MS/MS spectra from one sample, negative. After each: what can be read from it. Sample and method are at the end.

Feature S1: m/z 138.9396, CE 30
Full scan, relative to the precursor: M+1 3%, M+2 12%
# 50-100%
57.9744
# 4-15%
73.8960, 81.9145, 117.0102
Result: Reads as inorganic or metal-containing ion. Retention 64 s.

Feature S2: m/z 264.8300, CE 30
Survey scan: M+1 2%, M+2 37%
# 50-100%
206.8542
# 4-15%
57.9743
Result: Reads as inorganic or metal-containing ion. This scan alone may not settle the call. Retention 65 s.

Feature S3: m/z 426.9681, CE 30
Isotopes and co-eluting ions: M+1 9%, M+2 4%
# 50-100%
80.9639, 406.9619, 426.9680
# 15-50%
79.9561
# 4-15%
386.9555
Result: Reads as inorganic or metal-containing ion. Retention 65 s.

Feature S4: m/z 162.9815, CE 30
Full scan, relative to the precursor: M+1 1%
# 50-100%
118.9915 [C2F5- loss of CO2]
# 15-50%
61.9871
Result: Tentative composition C3F5O2-. This scan alone may not settle the call. Retention 65 s.

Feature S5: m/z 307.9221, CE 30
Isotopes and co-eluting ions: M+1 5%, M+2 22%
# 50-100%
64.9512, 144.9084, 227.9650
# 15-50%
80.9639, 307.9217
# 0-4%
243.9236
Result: Reads as inorganic or metal-containing ion. Retention 65 s.

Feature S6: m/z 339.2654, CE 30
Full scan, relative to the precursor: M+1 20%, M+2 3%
# 50-100%
214.1809 [C12H24NO2- loss of C7H11NO]
# 15-50%
240.1605, 339.2654 [C19H35N2O3- (precursor)]
# 4-15%
196.1701 [C12H22NO- loss of C7H13NO2]
Result: [M-H]- of C19H36N2O3; probably CUDA (internal standard), O=C(O)CCCCCCCCCCCNC(=O)NC1CCCCC1 or a near isomer. Retention 66 s.
Ranked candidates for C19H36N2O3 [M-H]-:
  CUDA (internal standard), O=C(O)CCCCCCCCCCCNC(=O)NC1CCCCC1: 75%
  not listed: 25%

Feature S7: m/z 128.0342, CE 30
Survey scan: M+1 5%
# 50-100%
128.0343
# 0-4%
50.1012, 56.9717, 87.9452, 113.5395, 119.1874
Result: Composition C5H6NO3-; not identified further. This scan alone may not settle the call. Retention 67 s.

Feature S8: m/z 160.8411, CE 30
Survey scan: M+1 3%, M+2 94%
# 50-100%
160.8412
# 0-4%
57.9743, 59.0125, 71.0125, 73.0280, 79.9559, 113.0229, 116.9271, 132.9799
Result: Reads as inorganic or metal-containing ion. This scan alone may not settle the call. Retention 67 s.

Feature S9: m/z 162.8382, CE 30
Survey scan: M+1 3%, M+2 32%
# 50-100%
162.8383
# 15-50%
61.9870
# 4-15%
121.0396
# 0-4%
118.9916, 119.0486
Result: Reads as inorganic or metal-containing ion. This scan alone may not settle the call. Retention 67 s.

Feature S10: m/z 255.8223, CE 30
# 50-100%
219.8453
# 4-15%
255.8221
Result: Reads as inorganic or metal-containing ion. This scan alone may not settle the call. Retention 67 s.

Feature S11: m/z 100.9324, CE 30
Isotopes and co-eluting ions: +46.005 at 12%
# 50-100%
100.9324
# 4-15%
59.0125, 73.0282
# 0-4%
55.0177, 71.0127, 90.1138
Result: No confident formula. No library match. Retention 68 s.

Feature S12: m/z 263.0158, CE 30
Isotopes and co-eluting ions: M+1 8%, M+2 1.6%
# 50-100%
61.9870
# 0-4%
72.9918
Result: Reads as inorganic or metal-containing ion. This scan alone may not settle the call. Retention 69 s.

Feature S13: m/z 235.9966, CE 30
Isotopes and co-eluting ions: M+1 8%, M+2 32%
# 50-100%
72.9918 [C2HO3- loss of C5H6ClNO3], 117.0182 [C4H5O4- loss of C3H2ClNO2]
# 15-50%
99.0076 [C4H3O3- loss of C3H4ClNO3], 173.0084 [C6H5O6- loss of CH2ClN]
# 4-15%
61.9870, 89.0232 [C3H5O3- loss of C4H2ClNO3], 100.0028 [C3H2NO3- loss of C4H5ClO3], 115.0027 [C4H3O4- loss of C3H4ClNO2]
Result: Tentative composition C7H7ClNO6-. Retention 70 s.

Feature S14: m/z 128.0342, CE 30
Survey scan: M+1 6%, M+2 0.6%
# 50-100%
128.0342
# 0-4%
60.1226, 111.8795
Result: Composition C5H6NO3-; not identified further. This scan alone may not settle the call. Retention 70 s.

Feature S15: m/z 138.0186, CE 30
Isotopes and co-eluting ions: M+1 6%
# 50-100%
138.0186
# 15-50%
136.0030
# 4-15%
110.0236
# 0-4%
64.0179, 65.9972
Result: C6H4NO3-; most likely C6H5NO3 as [M-H]-. No structure assigned. Retention 70 s.

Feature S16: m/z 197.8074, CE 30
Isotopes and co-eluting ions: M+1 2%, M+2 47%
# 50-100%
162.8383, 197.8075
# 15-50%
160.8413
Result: Reads as inorganic or metal-containing ion. This scan alone may not settle the call. Retention 70 s.

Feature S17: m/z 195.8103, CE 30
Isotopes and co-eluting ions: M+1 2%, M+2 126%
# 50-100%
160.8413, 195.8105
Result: Reads as inorganic or metal-containing ion. This scan alone may not settle the call. Retention 71 s.

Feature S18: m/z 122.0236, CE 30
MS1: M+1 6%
# 50-100%
94.0286 [C5H4NO- loss of CO], 122.0237 [C6H4NO2- (precursor)]
# 0-4%
66.0336 [C4H4N- loss of C2O2]
Result: C6H4NO2-; most likely C6H5NO2 as [M-H]-. No structure assigned. Retention 71 s.

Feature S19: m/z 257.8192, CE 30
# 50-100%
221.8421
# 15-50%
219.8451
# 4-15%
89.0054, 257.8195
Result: Reads as inorganic or metal-containing ion. Retention 72 s.

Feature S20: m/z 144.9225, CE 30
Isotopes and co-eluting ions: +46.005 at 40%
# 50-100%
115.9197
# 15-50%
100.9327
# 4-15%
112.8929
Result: Reads as inorganic or metal-containing ion. This scan alone may not settle the call. Retention 73 s.

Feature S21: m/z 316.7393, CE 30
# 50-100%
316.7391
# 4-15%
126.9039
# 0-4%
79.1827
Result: Reads as inorganic or metal-containing ion. This scan alone may not settle the call. Retention 73 s.

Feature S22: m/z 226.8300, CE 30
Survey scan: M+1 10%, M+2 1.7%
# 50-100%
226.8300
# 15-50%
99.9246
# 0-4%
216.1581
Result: Reads as inorganic or metal-containing ion. This scan alone may not settle the call. Retention 74 s.

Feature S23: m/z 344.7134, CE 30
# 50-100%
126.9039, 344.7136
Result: Reads as inorganic or metal-containing ion. Retention 75 s.

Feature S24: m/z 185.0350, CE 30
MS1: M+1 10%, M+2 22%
# 50-100%
185.0350 [C10H5N2O2- (precursor)]
# 4-15%
142.0288
# 0-4%
65.9973 [C3NO- loss of C7H5NO], 68.9968 [C3HO2- loss of C7H4N2], 126.9036, 141.0450 [C9H5N2- loss of CO2], 141.0914
Result: C10H5N2O2-; most likely C10H6N2O2 as [M-H]-. No structure assigned. This scan alone may not settle the call. Retention 77 s.

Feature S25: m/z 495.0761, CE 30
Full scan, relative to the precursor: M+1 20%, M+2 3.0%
# 50-100%
68.9944 [CF3-], 112.9844 [C2F3O2-]
Result: C19H18F3O12-; most likely C17H18O10 as [M+CF3COO]-. No structure assigned. Another ion of the same compound would help confirm this. Retention 77 s.

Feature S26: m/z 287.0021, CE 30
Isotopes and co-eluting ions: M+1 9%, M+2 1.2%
# 50-100%
112.9844 [C2F3O2- loss of C6H6O6]
# 15-50%
68.9944 [CF3-]
Result: Tentatively Dehydroascorbic acid, O=C1OC(C(O)CO)C(=O)C1=O (C6H6O6, [M+CF3COO]-). Another ion of the same compound would help confirm this. Retention 77 s.

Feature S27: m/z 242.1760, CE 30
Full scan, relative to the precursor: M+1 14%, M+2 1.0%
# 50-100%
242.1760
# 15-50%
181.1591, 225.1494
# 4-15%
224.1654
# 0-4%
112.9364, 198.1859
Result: Tentative composition C13H24NO3-. This scan alone may not settle the call. Retention 77 s.

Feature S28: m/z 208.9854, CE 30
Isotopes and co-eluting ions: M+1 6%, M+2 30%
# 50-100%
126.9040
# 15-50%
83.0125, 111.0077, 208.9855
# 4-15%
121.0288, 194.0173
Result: Tentative composition C6H6ClO6-. Another ion of the same compound would help confirm this. Some main peaks are unassigned, so the spectrum may be mixed. Retention 77 s.

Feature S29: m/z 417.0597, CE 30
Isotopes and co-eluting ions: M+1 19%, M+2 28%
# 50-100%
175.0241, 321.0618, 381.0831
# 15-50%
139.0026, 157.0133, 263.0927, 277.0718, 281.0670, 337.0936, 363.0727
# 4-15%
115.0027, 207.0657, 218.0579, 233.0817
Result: Composition C17H18ClO10-; not identified further. Another ion of the same compound would help confirm this. Retention 77 s.

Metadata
Source: Arabidopsis thaliana
Mass spectrometer: Thermo Q Exactive HF hybrid Orbitrap
Material: plant tissue
Method: HILIC amide, negative mode
Study: Arabidopsis Nit1 knockout metabolomics
Accession: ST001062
